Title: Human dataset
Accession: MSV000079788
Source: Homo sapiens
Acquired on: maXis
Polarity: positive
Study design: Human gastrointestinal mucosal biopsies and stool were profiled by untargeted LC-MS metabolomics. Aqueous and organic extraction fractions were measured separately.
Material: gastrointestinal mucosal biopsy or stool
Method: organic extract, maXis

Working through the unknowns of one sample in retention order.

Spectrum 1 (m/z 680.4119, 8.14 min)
109.1027 17
155.0117 9
155.1060 14 C9H15O2+
184.0726 100 C5H15NO4P+
185.0776 12
267.2659 8
341.3034 7 C21H41O3+
495.4034 58 C30H55O5+
496.4042 32
678.4714 9
Which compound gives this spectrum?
A weak lead: PS 27:1;O, C33H62NO11P, [M+H]+.

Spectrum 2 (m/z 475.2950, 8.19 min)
134.9839 3
147.1138 7
175.0119 3
251.0463 100 C12H12O4P+
252.0499 11
307.1087 74 C16H20O4P+
308.1139 25
363.1700 63 C20H28O4P+
364.1758 13
419.2281 5
What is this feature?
Ion C28H44O4P+, likely [M+H]+ of C28H43O4P; structure open. Likely class: Organic phosphoric acids and derivatives.
Possible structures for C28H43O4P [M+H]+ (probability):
bis(2,4-ditert-butylphenyl) hydrogen phosphate, CC(C)(C)c1ccc(OP(=O)(O)Oc2ccc(C(C)(C)C)cc2C(C)(C)C)c(C(C)(C)C)c1 (0.30)
bis(2,6-ditert-butylphenyl) hydrogen phosphate, CC(C)(C)c1cccc(C(C)(C)C)c1OP(=O)(O)Oc1c(C(C)(C)C)cccc1C(C)(C)C (0.07)
CC(C)(C)CC(C)(C)c1ccc(OP(=O)(O)Oc2ccc(C(C)(C)CC(C)(C)C)cc2)cc1 (0.04)
bis(3,5-ditert-butylphenyl) hydrogen phosphate, CC(C)(C)c1cc(OP(=O)(O)Oc2cc(C(C)(C)C)cc(C(C)(C)C)c2)cc(C(C)(C)C)c1 (0.03)
something else (0.56)

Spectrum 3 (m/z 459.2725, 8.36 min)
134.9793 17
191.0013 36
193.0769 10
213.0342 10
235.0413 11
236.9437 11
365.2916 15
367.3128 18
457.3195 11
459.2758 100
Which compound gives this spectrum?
No confident match or formula.

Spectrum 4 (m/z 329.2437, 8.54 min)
107.0842 49
117.0685 57
119.0844 100
121.0996 48
131.0838 71
133.0980 87
145.0990 82
147.1148 81
159.1161 74 C12H15+
161.1306 46
Best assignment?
Tentative composition C20H34NaO2+.

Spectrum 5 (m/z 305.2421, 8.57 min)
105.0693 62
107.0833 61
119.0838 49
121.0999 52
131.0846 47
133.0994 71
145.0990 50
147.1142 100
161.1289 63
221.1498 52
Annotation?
Unassigned.

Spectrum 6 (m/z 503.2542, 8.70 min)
129.0704 10 C10H9+
133.0644 22 C9H9O+
171.1150 17
175.0154 37 C6H8O4P+
227.0460 62 C10H12O4P+
257.0565 17 C11H14O5P+
283.1082 32 C14H20O4P+
313.1192 100 C15H22O5P+
314.1221 22
447.1922 21 C24H32O6P+ loss of C4H8
What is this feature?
Tentative composition C28H40O6P+.

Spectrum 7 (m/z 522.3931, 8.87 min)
98.9868 9
155.0113 13 C3H8O5P+
184.0762 17
350.3795 100 C24H48N+
351.3823 48
352.3876 13
368.3909 34 C24H50NO+
448.3558 11 C24H51NO4P+ loss of C3H6O2
504.3809 21 C27H55NO5P+ loss of H2O
522.3947 24 C27H57NO6P+ precursor
Which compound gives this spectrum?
Likely the lipid LPE O-22:1 (C27H56NO6P, [M+H]+). A better scan would help confirm this.

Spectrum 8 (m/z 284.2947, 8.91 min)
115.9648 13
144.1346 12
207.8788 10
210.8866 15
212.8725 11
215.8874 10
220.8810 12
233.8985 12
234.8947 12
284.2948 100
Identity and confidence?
Tentative composition C18H38NO+.
